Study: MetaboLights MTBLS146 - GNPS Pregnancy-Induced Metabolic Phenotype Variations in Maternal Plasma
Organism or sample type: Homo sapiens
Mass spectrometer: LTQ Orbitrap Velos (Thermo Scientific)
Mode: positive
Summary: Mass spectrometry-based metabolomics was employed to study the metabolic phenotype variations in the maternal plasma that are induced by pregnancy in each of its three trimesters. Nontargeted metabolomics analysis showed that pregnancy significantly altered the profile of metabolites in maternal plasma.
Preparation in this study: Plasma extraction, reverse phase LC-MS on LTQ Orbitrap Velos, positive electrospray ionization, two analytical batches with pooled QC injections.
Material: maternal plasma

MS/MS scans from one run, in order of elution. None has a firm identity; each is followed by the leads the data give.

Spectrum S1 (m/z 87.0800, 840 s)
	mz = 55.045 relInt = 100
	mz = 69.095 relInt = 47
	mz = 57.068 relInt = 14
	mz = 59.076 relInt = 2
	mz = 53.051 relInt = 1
Ion formula probably C5H11O+. A better scan would help confirm this. Some main peaks are unassigned, so the spectrum may be mixed.

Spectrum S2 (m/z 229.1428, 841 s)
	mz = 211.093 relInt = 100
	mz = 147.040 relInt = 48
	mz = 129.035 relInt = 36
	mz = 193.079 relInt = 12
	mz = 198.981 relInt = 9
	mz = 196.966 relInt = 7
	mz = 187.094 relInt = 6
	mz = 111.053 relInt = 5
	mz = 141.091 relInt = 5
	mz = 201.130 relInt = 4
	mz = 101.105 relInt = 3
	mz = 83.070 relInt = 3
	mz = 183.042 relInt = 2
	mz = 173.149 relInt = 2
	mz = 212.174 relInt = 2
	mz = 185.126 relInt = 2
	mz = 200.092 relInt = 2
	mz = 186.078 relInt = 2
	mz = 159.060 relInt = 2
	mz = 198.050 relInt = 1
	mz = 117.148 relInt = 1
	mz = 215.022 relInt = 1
Ion formula probably C12H21O4+. A better scan would help confirm this. Some main peaks are unassigned, so the spectrum may be mixed.

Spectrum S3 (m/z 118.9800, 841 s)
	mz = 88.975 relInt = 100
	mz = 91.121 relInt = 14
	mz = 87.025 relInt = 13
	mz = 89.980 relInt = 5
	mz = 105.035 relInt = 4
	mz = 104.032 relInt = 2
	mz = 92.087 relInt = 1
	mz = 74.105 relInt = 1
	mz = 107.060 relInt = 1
Reads as inorganic or metal-containing ion. A better scan would help confirm this.
